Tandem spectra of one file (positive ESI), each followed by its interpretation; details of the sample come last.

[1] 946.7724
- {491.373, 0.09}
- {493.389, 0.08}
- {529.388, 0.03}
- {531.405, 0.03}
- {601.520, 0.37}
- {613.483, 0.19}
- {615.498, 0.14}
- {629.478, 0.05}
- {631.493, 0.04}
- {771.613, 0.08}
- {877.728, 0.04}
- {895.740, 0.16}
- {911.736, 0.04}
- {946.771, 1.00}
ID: Tentative composition C57H104NO9+. Eluted at 515 s.
Annotated peaks: 491.373 C30H51O5+ | 493.389 C30H53O5+ | 529.388 C33H53O5+ | 531.405 C33H55O5+ | 601.520 C39H69O4+ | 613.483 C39H65O5+ | 615.498 C39H67O5+ | 629.478 C39H65O6+ | 631.493 C39H67O6+ | 771.613 C48H83O7+ (C9H21NO2 lost) | 911.736 C57H99O8+ (H2O + NH3 lost) | 946.771 C57H104NO9+ (precursor)

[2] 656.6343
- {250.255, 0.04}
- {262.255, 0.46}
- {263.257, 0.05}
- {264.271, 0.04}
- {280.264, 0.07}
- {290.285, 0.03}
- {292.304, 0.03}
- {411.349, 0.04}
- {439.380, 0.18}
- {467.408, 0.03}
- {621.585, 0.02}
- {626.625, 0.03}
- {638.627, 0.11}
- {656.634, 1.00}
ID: A weak lead: Cer 44:3;O2, C44H83NO3, [M+H-H2O]+. This scan alone may not settle the call. Estimated probability 0.69. Eluted at 517 s.
Annotated peaks: 250.255 C17H32N+ | 262.255 C18H32N+ | 280.264 C18H34NO+ | 290.285 C20H36N+ | 626.625 C43H80NO+ (CH2O lost) | 638.627 C44H80NO+ (H2O lost) | 656.634 C44H82NO2+ (precursor)

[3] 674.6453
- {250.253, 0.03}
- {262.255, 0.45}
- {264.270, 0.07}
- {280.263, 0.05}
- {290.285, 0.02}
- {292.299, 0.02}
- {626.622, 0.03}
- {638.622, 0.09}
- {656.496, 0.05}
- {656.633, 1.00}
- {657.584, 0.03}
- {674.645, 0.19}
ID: A weak lead: Cer 44:3;O2, C44H83NO3, [M+H]+. Estimated probability 0.54. Eluted at 517 s.
Annotated peaks: 262.255 C18H32N+ | 264.270 C18H34N+ | 280.263 C18H34NO+ | 638.622 C44H80NO+ (2 H2O lost) | 656.633 C44H82NO2+ (H2O lost) | 674.645 C44H84NO3+ (precursor)

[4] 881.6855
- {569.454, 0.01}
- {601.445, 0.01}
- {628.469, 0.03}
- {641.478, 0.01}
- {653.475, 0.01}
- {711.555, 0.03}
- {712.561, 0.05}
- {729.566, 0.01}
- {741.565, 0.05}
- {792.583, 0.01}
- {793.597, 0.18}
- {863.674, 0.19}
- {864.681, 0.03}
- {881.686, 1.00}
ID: Tentative composition C53H94NaO8+. Eluted at 518 s.
Annotated peaks: 569.454 C35H62NaO4+ | 653.475 C39H66NaO6+ | 793.597 C48H82NaO7+ (C5H12O lost) | 863.674 C53H92NaO7+ (H2O lost) | 881.686 C53H94NaO8+ (precursor)

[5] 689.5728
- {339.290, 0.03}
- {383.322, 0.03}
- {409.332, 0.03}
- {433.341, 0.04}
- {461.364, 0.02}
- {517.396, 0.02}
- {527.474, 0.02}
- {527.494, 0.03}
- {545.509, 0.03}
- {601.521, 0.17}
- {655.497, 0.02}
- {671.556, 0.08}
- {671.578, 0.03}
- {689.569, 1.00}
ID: Tentative composition C43H77O6+. Eluted at 519 s.

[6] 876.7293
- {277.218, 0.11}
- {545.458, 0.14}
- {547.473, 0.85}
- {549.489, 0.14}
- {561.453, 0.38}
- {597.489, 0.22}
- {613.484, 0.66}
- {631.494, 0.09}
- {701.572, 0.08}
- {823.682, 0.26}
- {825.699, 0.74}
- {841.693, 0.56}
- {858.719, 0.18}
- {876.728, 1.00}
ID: Tentative composition C53H98NO8+. Class: Glycerolipids. Estimated probability 0.89. Eluted at 520 s.
Annotated peaks: 277.218 C18H29O2+ | 545.458 C35H61O4+ | 547.473 C35H63O4+ | 549.489 C35H65O4+ | 561.453 C35H61O5+ | 631.494 C39H67O6+ | 701.572 C44H77O6+ (C9H21NO2 lost) | 823.682 C53H91O6+ (2 H2O + NH3 lost) | 841.693 C53H93O7+ (H2O + NH3 lost) | 858.719 C53H96NO7+ (H2O lost) | 876.728 C53H98NO8+ (precursor)

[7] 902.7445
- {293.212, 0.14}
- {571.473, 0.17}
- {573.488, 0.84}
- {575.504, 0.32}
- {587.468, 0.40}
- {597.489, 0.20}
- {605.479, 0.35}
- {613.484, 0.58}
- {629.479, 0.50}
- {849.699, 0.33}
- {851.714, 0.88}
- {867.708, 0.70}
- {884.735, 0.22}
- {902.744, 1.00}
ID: Composition C55H100NO8+; not identified further. Class: Glycerolipids. Estimated probability 0.99. Eluted at 522 s.
Annotated peaks: 293.212 C18H29O3+ | 571.473 C37H63O4+ | 573.488 C37H65O4+ | 575.504 C37H67O4+ | 587.468 C37H63O5+ | 597.489 C39H65O4+ | 605.479 C37H65O6+ | 613.484 C39H65O5+ | 629.479 C39H65O6+ | 849.699 C55H93O6+ (2 H2O + NH3 lost) | 867.708 C55H95O7+ (H2O + NH3 lost) | 884.735 C55H98NO7+ (H2O lost) | 902.744 C55H100NO8+ (precursor)

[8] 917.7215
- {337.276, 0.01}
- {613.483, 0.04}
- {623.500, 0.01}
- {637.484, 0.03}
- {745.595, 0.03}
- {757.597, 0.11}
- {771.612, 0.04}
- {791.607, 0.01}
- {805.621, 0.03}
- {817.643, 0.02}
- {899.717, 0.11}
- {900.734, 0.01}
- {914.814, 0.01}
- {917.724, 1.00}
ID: Tentative composition C57H98NaO7+. Eluted at 523 s.
Annotated peaks: 337.276 C21H37O3+ | 623.500 C39H68NaO4+ | 899.717 C57H96NaO6+ (H2O lost) | 917.724 C57H98NaO7+ (precursor)

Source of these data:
Species named by the depositors: Homo sapiens/Rattus norvegicus
Method: QTOF positive mode
Dataset: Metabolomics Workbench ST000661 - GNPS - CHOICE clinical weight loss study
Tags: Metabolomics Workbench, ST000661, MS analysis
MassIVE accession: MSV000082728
